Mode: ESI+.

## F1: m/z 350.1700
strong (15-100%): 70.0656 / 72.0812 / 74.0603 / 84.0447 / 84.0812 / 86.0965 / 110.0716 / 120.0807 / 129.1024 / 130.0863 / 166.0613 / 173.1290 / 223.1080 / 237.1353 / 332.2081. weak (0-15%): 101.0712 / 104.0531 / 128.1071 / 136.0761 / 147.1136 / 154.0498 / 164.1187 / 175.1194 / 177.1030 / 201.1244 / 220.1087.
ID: Tentative composition C17H24N3O5+. A better scan would help confirm this. RT 0.7 min.
Candidates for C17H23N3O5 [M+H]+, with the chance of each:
Pro-Tyr-Ala, CC(NC(=O)C(Cc1ccc(O)cc1)NC(=O)C1CCCN1)C(=O)O, p=41%
other, p=59%

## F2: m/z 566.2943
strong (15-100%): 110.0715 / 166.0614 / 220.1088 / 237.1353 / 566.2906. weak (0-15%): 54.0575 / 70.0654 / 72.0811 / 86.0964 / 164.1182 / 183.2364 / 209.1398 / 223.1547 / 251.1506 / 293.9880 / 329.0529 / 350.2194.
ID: Tentative composition C25H40N7O8+. RT 0.7 min.

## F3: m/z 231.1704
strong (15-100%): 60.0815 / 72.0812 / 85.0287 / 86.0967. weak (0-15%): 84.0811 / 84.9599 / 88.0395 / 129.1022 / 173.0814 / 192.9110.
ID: [M+H]+ of C11H22N2O3; a weak lead is ValylIsoleucine, CCC(C)C(NC(=O)C(N)C(C)C)C(=O)O or something close to it. Likely class: Carboxylic acids and derivatives. RT 0.8 min.

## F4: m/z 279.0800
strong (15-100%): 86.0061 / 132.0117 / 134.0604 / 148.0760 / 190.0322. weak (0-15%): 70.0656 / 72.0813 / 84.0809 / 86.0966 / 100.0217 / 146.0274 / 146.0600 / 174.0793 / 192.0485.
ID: Tentatively O=C(O)C1CSC(Cc2c[nH]c3ccc(O)cc23)N1 (C13H14N2O3S, [M+H]+). RT 0.8 min.
Candidates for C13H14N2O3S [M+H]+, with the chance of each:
O=C(O)C1CSC(Cc2c[nH]c3ccc(O)cc23)N1, p=66%
other, p=34%

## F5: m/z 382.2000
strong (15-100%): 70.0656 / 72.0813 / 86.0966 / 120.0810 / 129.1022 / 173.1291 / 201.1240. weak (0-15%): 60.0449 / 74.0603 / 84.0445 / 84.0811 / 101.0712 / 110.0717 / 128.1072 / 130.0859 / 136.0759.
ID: Small ions: 173.1291 C8H17N2O2+, 136.0759 C8H10NO+, 120.0810 C8H10N+, 101.0712 C4H9N2O+, 86.0966 C5H12N+, 84.0811 C5H10N+, 72.0813 C4H10N+, 70.0656 C4H8N+. Possible markers: 120.0810 (phenylalanine immonium), 86.0966 (leucine or isoleucine immonium), 70.0656 (proline immonium). No formula scored well. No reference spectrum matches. RT 0.8 min.

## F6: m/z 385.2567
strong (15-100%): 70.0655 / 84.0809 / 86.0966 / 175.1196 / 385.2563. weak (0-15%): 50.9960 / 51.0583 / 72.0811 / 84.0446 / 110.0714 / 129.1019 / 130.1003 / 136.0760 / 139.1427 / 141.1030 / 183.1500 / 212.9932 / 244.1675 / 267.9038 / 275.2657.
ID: C17H33N6O4+; most likely C17H32N6O4 as [M+H]+. No structure assigned. RT 0.8 min.

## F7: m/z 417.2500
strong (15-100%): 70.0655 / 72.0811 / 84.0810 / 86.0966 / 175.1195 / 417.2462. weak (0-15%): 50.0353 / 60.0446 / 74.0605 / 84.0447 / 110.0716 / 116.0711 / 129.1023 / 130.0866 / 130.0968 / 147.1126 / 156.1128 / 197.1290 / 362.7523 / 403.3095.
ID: Small ions: 129.1023 C6H13N2O+, 116.0711 C5H10NO2+, 110.0716 C5H8N3+, 86.0966 C5H12N+, 84.0810 C5H10N+, 84.0447 C4H6NO+, 72.0811 C4H10N+, 70.0655 C4H8N+. Possible markers: 86.0966 (leucine or isoleucine immonium), 84.0810 (lysine or pipecolate immonium), 70.0655 (proline immonium). Formula candidates: C22H33N4O4+ (87% of fragment height). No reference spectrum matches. RT 0.9 min.

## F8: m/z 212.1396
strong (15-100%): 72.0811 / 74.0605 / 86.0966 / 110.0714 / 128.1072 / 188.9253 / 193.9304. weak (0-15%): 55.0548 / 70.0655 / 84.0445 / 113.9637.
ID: Tentative composition C10H18N3O2+. RT 0.9 min.

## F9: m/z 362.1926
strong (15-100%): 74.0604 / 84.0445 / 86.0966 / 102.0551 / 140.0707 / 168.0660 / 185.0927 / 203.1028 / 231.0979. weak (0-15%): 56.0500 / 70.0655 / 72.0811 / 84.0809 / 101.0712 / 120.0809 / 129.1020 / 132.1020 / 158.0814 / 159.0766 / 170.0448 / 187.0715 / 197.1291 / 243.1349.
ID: [M+H]+ of C15H27N3O7; a weak lead is Thr-Glu-Ile, CCC(C)C(NC(=O)C(CCC(=O)O)NC(=O)C(N)C(C)O)C(=O)O or something close to it. Likely class: Polypeptides. RT 0.9 min.
Candidates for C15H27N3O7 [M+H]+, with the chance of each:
Thr-Glu-Leu, CC(C)CC(NC(=O)C(CCC(=O)O)NC(=O)C(N)C(C)O)C(=O)O, p=25%
Thr-Glu-Ile, CCC(C)C(NC(=O)C(CCC(=O)O)NC(=O)C(N)C(C)O)C(=O)O, p=9%
other, p=66%

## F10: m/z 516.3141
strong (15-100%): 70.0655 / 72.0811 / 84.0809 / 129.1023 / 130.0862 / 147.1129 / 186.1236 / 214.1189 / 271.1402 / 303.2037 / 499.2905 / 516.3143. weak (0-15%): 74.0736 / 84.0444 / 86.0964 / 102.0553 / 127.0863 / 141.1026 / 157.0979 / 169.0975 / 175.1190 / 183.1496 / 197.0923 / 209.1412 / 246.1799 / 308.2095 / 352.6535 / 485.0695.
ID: Small ions: 169.0975 C8H13N2O2+, 147.1129 C6H15N2O2+, 141.1026 C7H13N2O+, 129.1023 C6H13N2O+, 86.0964 C5H12N+, 84.0809 C5H10N+, 72.0811 C4H10N+, 70.0655 C4H8N+. Possible markers: 84.0809 (lysine or pipecolate immonium), 70.0655 (proline immonium). No formula scored well. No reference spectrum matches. RT 0.9 min.

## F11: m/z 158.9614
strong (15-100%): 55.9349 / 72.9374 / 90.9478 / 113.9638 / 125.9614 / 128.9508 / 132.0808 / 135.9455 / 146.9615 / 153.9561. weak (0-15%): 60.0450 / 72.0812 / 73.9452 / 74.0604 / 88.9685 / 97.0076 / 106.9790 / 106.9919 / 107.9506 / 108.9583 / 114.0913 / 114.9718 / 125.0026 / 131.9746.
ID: Likely inorganic or metal-containing ion. RT 0.9 min.

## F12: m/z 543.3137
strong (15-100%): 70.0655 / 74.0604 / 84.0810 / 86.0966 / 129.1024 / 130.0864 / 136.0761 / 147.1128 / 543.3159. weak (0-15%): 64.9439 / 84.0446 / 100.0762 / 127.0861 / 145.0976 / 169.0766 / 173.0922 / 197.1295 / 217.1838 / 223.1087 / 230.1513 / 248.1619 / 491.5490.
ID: C24H43N6O8+; most likely C24H42N6O8 as [M+H]+. No structure assigned. RT 0.9 min.
Candidates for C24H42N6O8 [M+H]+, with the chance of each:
CC(C)CC(NC(=O)C1CCC(=O)N1)C(=O)NC(C)C(=O)NC(C(=O)NC(CCCCN)C(=O)O)C(C)O (in silico), p=11%
other, p=89%

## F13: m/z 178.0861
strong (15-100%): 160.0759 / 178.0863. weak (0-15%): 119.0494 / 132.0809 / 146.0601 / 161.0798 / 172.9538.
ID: Precursor loses H2O to 160.0759, CH4O to 146.0601. Likely 5-Hydroxytryptophol, OCCc1c[nH]c2ccc(O)cc12 (C10H11NO2, [M+H]+). Likely class: Indoles and derivatives. RT 1.0 min.
Candidates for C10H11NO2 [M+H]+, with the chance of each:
5-Hydroxytryptophol, OCCc1c[nH]c2ccc(O)cc12, p=80%
other, p=20%

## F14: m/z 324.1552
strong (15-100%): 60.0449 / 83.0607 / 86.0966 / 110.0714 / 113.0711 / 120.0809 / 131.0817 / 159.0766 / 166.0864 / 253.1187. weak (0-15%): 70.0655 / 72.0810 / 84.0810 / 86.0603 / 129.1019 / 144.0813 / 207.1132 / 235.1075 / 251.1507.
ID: [M+H]+ of C15H21N3O5; probably Ala-Ser-Phe, CC(N)C(=O)NC(CO)C(=O)NC(Cc1ccccc1)C(=O)O or a near isomer. Likely class: Polypeptides. RT 1.0 min.
Candidates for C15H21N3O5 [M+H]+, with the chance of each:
Ala-Ser-Phe, CC(N)C(=O)NC(CO)C(=O)NC(Cc1ccccc1)C(=O)O, p=77%
other, p=23%

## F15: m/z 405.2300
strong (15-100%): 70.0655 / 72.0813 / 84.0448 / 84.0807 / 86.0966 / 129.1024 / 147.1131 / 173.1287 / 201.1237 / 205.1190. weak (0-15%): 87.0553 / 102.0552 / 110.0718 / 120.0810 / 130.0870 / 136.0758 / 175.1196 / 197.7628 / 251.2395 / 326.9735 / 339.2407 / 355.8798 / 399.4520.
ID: Small ions: 173.1287 C8H17N2O2+, 147.1131 C6H15N2O2+, 129.1024 C6H13N2O+, 86.0966 C5H12N+, 84.0807 C5H10N+, 84.0448 C4H6NO+, 72.0813 C4H10N+, 70.0655 C4H8N+. Possible markers: 86.0966 (leucine or isoleucine immonium), 84.0807 (lysine or pipecolate immonium), 84.0448 (glutamate or glutamine fragment). No formula scored well. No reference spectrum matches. RT 1.1 min.

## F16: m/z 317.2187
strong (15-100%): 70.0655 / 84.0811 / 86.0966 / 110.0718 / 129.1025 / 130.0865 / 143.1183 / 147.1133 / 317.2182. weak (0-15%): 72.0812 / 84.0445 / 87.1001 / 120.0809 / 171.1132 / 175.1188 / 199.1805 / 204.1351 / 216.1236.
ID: [M+H]+ of C14H28N4O4; a weak lead is isoleucylglycyllysine, CCC(C)C(N)C(=O)NCC(=O)NC(CCCCN)C(=O)O or something close to it. Likely class: Polypeptides. RT 1.2 min.
Candidates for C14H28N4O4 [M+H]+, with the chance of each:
leucylglycyllysine, CC(C)CC(N)C(=O)NCC(=O)NC(CCCCN)C(=O)O, p=9%
isoleucylglycyllysine, CCC(C)C(N)C(=O)NCC(=O)NC(CCCCN)C(=O)O, p=7%
glycylisoleucyllysine, CCC(C)C(NC(=O)CN)C(=O)NC(CCCCN)C(=O)O, p=4%
other, p=80%

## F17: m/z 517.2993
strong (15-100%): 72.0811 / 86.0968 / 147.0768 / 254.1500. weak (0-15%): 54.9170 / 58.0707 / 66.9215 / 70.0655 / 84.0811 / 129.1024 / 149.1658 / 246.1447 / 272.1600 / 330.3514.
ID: Tentative composition C22H41N6O8+. Likely class: Carboxylic acids and derivatives. RT 1.2 min.

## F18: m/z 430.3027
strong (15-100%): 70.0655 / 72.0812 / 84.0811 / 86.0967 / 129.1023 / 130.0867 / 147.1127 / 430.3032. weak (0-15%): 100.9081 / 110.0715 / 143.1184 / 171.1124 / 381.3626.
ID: [M+H]+ of C20H39N5O5; a weak lead is CCC(C)C(N)C(=O)NC(C(=O)NC(C)C(=O)NC(CCCCN)C(=O)O)C(C)C or something close to it. Likely class: Polypeptides. RT 1.2 min.

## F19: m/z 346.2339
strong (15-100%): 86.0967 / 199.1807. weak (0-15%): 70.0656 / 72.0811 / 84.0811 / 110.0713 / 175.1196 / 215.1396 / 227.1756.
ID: [M+H]+ of C16H31N3O5; a weak lead is Leu-Leu-Thr, CC(C)CC(N)C(=O)NC(CC(C)C)C(=O)NC(C(=O)O)C(C)O or something close to it. Likely class: Polypeptides. RT 1.3 min.

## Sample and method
Organism: Mus musculus
MS platform: Q Exactive
This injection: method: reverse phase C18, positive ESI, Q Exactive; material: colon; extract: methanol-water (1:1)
Dataset: ABX 3D Mouse Plates 1-16
